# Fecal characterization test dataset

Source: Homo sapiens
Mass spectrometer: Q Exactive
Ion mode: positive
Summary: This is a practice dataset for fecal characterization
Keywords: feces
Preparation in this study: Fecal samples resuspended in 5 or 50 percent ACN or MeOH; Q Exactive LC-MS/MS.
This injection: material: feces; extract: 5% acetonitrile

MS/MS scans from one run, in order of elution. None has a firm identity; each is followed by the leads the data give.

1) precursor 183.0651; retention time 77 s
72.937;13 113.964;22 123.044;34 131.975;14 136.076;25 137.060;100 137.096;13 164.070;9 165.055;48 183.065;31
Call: Tentatively 3,5-Dihydroxyphenylpropionoic acid, O=C(O)CCc1cc(O)cc(O)c1 (C9H10O4, [M+H]+).
Ranked candidates for C9H10O4 [M+H]+: 3,5-Dihydroxyphenylpropionoic acid, O=C(O)CCc1cc(O)cc(O)c1: 58% | not listed: 42%
Annotated peaks: 183.065 C9H11O4+ precursor | 165.055 C9H9O3+ (H2O lost) | 137.060 C8H9O2+ (CH2O2 lost) | 123.044 C7H7O2+ (C2H4O2 lost)

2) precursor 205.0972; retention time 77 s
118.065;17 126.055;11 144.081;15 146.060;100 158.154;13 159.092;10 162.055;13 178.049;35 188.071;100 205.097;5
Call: [M+H]+ of C11H12N2O2, probably Tryptophan, NC(Cc1c[nH]c2ccccc12)C(=O)O. Likely class: Indoles and derivatives.
Ranked candidates for C11H12N2O2 [M+H]+: Tryptophan, NC(Cc1c[nH]c2ccccc12)C(=O)O: 80% | not listed: 20%
Annotated peaks: 205.097 C11H13N2O2+ precursor | 188.071 C11H10NO2+ (NH3 lost) | 162.055 C9H8NO2+ (C2H5N lost) | 159.092 C10H11N2+ tryptophan immonium | 146.060 C9H8NO+ (C2H5NO lost) | 144.081 C10H10N+ (CH3NO2 lost) | 126.055 C6H8NO2+ (C5H5N lost) | 118.065 C8H8N+ (*c1c[nH]c2ccccc12)

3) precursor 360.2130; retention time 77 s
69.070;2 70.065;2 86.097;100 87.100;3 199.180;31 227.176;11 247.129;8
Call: Likely formula C16H29N3O6 ([M+H]+, ion C16H30N3O6+).
Ranked candidates for C16H29N3O6 [M+H]+: Ile-Ile-Asp, CCC(C)C(N)C(=O)NC(C(=O)NC(CC(=O)O)C(=O)O)C(C)CC: 11% | Ile-Leu-Asp, CCC(C)C(N)C(=O)NC(CC(C)C)C(=O)NC(CC(=O)O)C(=O)O: 9% | Leu-Ile-Asp, CCC(C)C(NC(=O)C(N)CC(C)C)C(=O)NC(CC(=O)O)C(=O)O: 8% | Leu-Leu-Asp, CC(C)CC(N)C(=O)NC(CC(C)C)C(=O)NC(CC(=O)O)C(=O)O: 6% | not listed: 66%
Annotated peaks: 247.129 C10H19N2O5+ | 227.176 C12H23N2O2+ | 199.180 C11H23N2O+ | 86.097 C5H12N+

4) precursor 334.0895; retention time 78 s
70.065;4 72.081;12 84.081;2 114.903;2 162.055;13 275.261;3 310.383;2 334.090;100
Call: Candidate ion formulas, none certain: C14H17NNaO7+, score 0.37; C20H16NO2S+, score 0.16. Low-mass fragments fit 84.081 C5H10N+, 72.081 C4H10N+, 70.065 C4H8N+.

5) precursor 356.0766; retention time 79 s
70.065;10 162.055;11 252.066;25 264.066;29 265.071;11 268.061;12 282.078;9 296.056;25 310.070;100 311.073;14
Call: Ion formula probably C18H14NO7+. This ion alone may not settle the call.
Annotated peaks: 310.070 C17H12NO5+ (CH2O2 lost) | 296.056 C16H10NO5+ (C2H4O2 lost) | 268.061 C15H10NO4+ (C3H4O3 lost) | 264.066 C16H10NO3+ (C2H4O4 lost) | 252.066 C15H10NO3+ | 162.055 C9H8NO2+

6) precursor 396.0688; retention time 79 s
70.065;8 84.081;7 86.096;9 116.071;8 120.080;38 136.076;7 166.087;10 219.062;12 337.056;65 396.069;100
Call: Candidate ion formulas, none certain: C13H19NO11P+, score 0.67; C18H13F3NO6+, score 0.20. If right, neutral C13H18NO11P, [M+H]+. If C13H19NO11P+: assigned ions: 166.087 C9H12NO2+, 136.076 C8H10NO+, 120.080 C8H10N+, 116.071 C5H10NO2+, 86.096 C5H12N+, 84.081 C5H10N+, 70.065 C4H8N+.

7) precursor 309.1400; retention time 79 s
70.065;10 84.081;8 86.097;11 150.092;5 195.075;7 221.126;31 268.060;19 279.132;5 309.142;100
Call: Ion formula probably C13H22N2NaO5+.
Annotated peaks: 309.142 C13H22N2NaO5+ precursor | 279.132 C12H20N2NaO4+ (CH2O lost) | 221.126 C10H18N2NaO2+ (C3H4O3 lost) | 195.075 C7H12N2NaO3+ | 150.092 C9H12NO+ | 86.097 C5H12N+ | 84.081 C5H10N+ | 70.065 C4H8N+

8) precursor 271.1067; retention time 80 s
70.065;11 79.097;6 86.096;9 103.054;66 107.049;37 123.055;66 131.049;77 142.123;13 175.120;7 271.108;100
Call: Candidate ion formulas, none certain: C15H15N2O3+, score 0.68. If right, neutral C15H14N2O3, [M+H]+. If C15H15N2O3+: fragments: 131.049 C9H7O+, 123.055 C6H7N2O+, 107.049 C7H7O+, 103.054 C8H7+, 70.065 C4H8N+.

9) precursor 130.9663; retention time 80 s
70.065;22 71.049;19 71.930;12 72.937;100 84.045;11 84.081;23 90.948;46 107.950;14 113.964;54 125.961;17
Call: Probably not a sample metabolite as such: iron adduct ion, FeC2H5NO2+.

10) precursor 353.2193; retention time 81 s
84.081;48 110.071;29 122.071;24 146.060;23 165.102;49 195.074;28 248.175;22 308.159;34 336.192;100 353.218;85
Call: Low-mass fragments fit 165.102 C9H13N2O+, 122.071 C6H8N3+, 110.071 C5H8N3+, 84.081 C5H10N+.

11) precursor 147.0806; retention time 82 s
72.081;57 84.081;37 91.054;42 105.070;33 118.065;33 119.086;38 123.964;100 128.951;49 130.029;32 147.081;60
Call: Neutral losses: CO to 119.086, C2H2O to 105.070. Low-mass fragments fit 119.086 C9H11+, 118.065 C8H8N+, 105.070 C8H9+, 91.054 C7H7+, 84.081 C5H10N+, 72.081 C4H10N+.

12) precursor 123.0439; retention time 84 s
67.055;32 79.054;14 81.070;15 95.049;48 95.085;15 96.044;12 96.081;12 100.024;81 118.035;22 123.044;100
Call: Likely formula C7H6O2 ([M+H]+, ion C7H7O2+).

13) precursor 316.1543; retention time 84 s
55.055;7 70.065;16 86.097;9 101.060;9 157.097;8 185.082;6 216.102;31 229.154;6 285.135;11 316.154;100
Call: Candidate ion formulas, none certain: C18H22NO4+, score 0.89. If C18H22NO4+: main product ions: 216.102 C13H14NO2+, 101.060 C5H9O2+, 86.097 C5H12N+, 70.065 C4H8N+, 55.055 C4H7+.

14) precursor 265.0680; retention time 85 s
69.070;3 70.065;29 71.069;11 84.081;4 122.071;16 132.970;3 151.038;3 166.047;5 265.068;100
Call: Low-mass fragments fit 122.071 C6H8N3+, 84.081 C5H10N+, 70.065 C4H8N+, 69.070 C5H9+.

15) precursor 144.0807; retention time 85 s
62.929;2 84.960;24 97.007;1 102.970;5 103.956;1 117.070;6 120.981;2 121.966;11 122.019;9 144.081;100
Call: Ion formula probably C10H10N+. Possibly formed in the source.

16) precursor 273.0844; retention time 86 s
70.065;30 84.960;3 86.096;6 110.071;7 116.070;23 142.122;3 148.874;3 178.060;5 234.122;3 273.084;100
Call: Ion formula probably C12H14N2NaO4+. This ion alone may not settle the call.
Annotated peaks: 273.084 C12H14N2NaO4+ precursor | 116.070 C5H10NO2+ | 70.065 C4H8N+

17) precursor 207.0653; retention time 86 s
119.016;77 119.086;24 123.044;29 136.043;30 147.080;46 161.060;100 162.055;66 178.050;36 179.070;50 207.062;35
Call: Ion formula probably C11H11O4+. This spectrum alone may not be enough to confirm it.
Annotated peaks: 179.070 C10H11O3+ (CO lost) | 161.060 C10H9O2+ (CH2O2 lost) | 123.044 C7H7O2+ (C4H4O2 lost) | 119.086 C9H11+ (C2O4 lost)

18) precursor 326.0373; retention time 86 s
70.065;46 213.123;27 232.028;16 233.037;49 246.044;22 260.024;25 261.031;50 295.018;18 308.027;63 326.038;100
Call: Tentatively Urothion, CSc1c(C(O)CO)sc2nc3nc(N)[nH]c(=O)c3nc12 (C11H11N5O3S2, [M+H]+).
Ranked candidates for C11H11N5O3S2 [M+H]+: Urothion, CSc1c(C(O)CO)sc2nc3nc(N)[nH]c(=O)c3nc12: 69% | not listed: 31%
Annotated peaks: 326.038 C11H12N5O3S2+ precursor | 308.027 C11H10N5O2S2+ (H2O lost) | 295.018 C10H9N5O2S2+• | 261.031 C10H7N5O2S+• | 260.024 C10H6N5O2S+ (CH6OS lost) | 246.044 C10H8N5OS+ (CH4O2S lost) | 233.037 C9H7N5OS+• | 232.028 C9H6N5OS+ (C2H6O2S lost) | 70.065 C4H8N+

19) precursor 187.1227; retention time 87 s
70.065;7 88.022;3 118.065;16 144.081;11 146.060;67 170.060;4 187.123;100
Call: Composition C12H15N2+; not identified further.

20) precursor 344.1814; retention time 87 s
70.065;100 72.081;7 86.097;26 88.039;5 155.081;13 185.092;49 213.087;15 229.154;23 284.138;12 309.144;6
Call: Tentatively Asp-Pro-Ile, CCC(C)C(NC(=O)C1CCCN1C(=O)C(N)CC(=O)O)C(=O)O or a related isomer (C15H25N3O6, [M+H]+).
Ranked candidates for C15H25N3O6 [M+H]+: Asp-Pro-Ile, CCC(C)C(NC(=O)C1CCCN1C(=O)C(N)CC(=O)O)C(=O)O: 24% | Asp-Pro-Leu, CC(C)CC(NC(=O)C1CCCN1C(=O)C(N)CC(=O)O)C(=O)O: 16% | not listed: 60%
Annotated peaks: 309.144 C15H21N2O5+ (H2O + NH3 lost) | 229.154 C11H21N2O3+ | 213.087 C9H13N2O4+ | 185.092 C8H13N2O3+ | 155.081 C7H11N2O2+ | 88.039 C3H6NO2+ | 86.097 C5H12N+ | 72.081 C4H10N+ | 70.065 C4H8N+

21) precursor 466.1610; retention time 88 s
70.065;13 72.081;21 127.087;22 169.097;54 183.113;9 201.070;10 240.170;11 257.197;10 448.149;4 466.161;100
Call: Low-mass fragments fit 169.097 C8H13N2O2+, 127.087 C6H11N2O+, 72.081 C4H10N+, 70.065 C4H8N+.

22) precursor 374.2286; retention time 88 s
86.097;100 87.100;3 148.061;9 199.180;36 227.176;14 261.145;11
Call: Tentatively Ile-Ile-Glu, CCC(C)C(N)C(=O)NC(C(=O)NC(CCC(=O)O)C(=O)O)C(C)CC or a related isomer (C17H31N3O6, [M+H]+).
Ranked candidates for C17H31N3O6 [M+H]+: Ile-Ile-Glu, CCC(C)C(N)C(=O)NC(C(=O)NC(CCC(=O)O)C(=O)O)C(C)CC: 16% | Leu-Leu-Glu, CC(C)CC(N)C(=O)NC(CC(C)C)C(=O)NC(CCC(=O)O)C(=O)O: 10% | Ile-Leu-Glu, CCC(C)C(N)C(=O)NC(CC(C)C)C(=O)NC(CCC(=O)O)C(=O)O: 7% | Leu-Ile-Glu, CCC(C)C(NC(=O)C(N)CC(C)C)C(=O)NC(CCC(=O)O)C(=O)O: 5% | not listed: 62%
Annotated peaks: 261.145 C11H21N2O5+ | 227.176 C12H23N2O2+ | 199.180 C11H23N2O+ | 148.061 C5H10NO4+ | 86.097 C5H12N+

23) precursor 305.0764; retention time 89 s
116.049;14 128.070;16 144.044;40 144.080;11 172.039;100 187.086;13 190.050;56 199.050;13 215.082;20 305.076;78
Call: Tentatively 2-(2-oxo-1,2-dihydroquinoline-4-carboxamido)succinic acid, O=C(O)CC(NC(=O)c1cc(O)nc2ccccc12)C(=O)O or a related isomer (C14H12N2O6, [M+H]+). Likely class: Carboxylic acids and derivatives.
Ranked candidates for C14H12N2O6 [M+H]+: 2-(2-oxo-1,2-dihydroquinoline-4-carboxamido)succinic acid, O=C(O)CC(NC(=O)c1cc(O)nc2ccccc12)C(=O)O: 30% | not listed: 70%
Annotated peaks: 305.076 C14H13N2O6+ precursor | 215.082 C12H11N2O2+ (C2H2O4 lost) | 199.050 C11H7N2O2+ | 190.050 C10H8NO3+ | 187.086 C11H11N2O+ | 172.039 C10H6NO2+ | 144.080 C10H10N+ | 144.044 C9H6NO+ | 116.049 C8H6N+

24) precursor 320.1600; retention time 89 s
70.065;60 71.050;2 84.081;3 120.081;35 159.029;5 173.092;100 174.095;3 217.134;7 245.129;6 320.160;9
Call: [M+H]+ of C16H21N3O4; probably Phe-Pro-Gly, NC(Cc1ccccc1)C(=O)N1CCCC1C(=O)NCC(=O)O or a near isomer. Likely class: Carboxylic acids and derivatives.
Ranked candidates for C16H21N3O4 [M+H]+: Phe-Pro-Gly, NC(Cc1ccccc1)C(=O)N1CCCC1C(=O)NCC(=O)O: 71% | not listed: 29%
Annotated peaks: 320.160 C16H22N3O4+ precursor | 245.129 C14H17N2O2+ (C2H5NO2 lost) | 217.134 C13H17N2O+ | 173.092 C7H13N2O3+ | 120.081 C8H10N+ | 70.065 C4H8N+

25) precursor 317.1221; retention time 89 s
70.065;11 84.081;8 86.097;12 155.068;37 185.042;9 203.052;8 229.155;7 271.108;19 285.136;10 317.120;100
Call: Low-mass fragments fit 86.097 C5H12N+, 84.081 C5H10N+, 70.065 C4H8N+.

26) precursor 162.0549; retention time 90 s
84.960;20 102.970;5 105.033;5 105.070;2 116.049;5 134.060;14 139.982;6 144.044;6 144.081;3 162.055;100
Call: Composition C9H8NO2+; not identified further. A better scan would help confirm this.

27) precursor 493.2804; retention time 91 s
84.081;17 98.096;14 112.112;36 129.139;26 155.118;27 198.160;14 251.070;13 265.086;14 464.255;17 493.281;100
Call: Tentatively O=C1C2c3cc(ccc3OC2c2ccc(O)cc2)C2CC(O)=NCCCN1CCCCNCCCN2 or a related isomer (C28H36N4O4, [M+H]+). Likely class: 2-arylbenzofuran flavonoids.
Ranked candidates for C28H36N4O4 [M+H]+: O=C1C2c3cc(ccc3OC2c2ccc(O)cc2)C2CC(O)=NCCCN1CCCCNCCCN2: 36% | O=C1CC2NCCCNCCCCN(CCCN1)C(=O)C1c3c(cccc32)OC1c1ccc(O)cc1: 12% | O=C1CC2NCCCNCCCCN(CCCN1)C(=O)C=Cc1ccc(O)c(c1)Oc1ccc2cc1: 9% | O=C1CC2NCCCCNCCCN(CCCN1)C(=O)C1c3cc2ccc3OC1c1ccc(O)cc1: 6% | not listed: 37%
Annotated peaks: 493.281 C28H37N4O4+ precursor | 464.255 C27H34N3O4+ (CH3N lost) | 265.086 C17H13O3+ | 251.070 C16H11O3+ | 198.160 C10H20N3O+ | 155.118 C8H15N2O+ | 129.139 C7H17N2+ | 112.112 C7H14N+ | 98.096 C6H12N+ | 84.081 C5H10N+

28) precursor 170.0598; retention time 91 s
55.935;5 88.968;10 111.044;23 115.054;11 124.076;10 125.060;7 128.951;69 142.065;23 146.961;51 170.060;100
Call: Composition C11H8NO+; not identified further.

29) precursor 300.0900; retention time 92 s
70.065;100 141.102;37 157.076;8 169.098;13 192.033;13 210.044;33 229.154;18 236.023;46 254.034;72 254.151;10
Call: Low-mass fragments fit 157.076 C10H9N2+, 70.065 C4H8N+.

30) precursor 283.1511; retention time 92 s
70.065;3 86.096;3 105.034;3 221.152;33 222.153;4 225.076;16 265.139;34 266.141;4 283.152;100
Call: Ion formula probably C13H24NaO5+.

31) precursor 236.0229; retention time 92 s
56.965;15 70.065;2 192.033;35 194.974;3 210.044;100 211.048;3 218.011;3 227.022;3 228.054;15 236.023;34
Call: Probably not a sample metabolite as such: calcium adduct ion, CaC9H10NO4+.

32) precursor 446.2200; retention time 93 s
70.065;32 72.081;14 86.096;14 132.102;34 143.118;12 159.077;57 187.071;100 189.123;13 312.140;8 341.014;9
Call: Low-mass fragments fit 159.077 C6H11N2O3+, 143.118 C7H15N2O+, 132.102 C6H14NO2+, 86.096 C5H12N+, 72.081 C4H10N+, 70.065 C4H8N+.

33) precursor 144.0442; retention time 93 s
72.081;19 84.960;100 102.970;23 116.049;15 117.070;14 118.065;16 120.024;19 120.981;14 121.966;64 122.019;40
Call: Composition C9H6NO+; not identified further. This ion alone may not settle the call.

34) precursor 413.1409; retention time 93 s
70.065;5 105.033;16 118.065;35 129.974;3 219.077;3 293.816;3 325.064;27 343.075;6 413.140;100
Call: Low-mass fragments fit 118.065 C8H8N+, 70.065 C4H8N+.
